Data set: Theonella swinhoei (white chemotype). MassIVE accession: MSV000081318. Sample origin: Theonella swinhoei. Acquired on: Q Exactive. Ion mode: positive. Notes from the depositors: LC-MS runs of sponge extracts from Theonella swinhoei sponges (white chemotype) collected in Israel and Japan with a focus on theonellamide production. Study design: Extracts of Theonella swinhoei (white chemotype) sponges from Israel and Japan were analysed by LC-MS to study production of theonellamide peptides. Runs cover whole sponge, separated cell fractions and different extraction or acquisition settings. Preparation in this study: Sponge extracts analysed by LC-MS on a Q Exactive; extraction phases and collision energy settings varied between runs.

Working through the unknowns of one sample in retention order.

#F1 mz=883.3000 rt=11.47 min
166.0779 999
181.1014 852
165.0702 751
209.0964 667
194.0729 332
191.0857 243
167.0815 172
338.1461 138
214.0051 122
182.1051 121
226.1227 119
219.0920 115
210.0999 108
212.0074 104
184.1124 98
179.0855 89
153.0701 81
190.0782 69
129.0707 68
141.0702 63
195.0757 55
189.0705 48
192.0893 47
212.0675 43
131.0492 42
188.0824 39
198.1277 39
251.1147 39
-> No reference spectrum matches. Formula: undetermined. By mass alone: 141.0702 C11H9+, 129.0707 C10H9+.

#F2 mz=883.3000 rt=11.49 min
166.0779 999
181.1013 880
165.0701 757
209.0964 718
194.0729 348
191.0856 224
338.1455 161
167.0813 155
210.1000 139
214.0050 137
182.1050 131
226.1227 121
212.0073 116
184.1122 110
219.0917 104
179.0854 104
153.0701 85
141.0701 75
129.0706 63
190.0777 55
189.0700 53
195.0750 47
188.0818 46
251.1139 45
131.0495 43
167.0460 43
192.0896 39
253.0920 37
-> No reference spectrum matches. Formula: undetermined. By mass alone: 141.0701 C11H9+, 129.0706 C10H9+.

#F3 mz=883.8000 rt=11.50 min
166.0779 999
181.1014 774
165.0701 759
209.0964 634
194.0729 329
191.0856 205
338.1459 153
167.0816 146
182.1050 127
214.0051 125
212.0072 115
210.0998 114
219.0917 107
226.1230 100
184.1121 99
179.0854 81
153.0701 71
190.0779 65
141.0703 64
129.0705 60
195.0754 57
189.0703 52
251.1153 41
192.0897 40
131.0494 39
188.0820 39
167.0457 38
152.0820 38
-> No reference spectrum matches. Formula: undetermined. By mass alone: 141.0703 C11H9+, 129.0705 C10H9+.
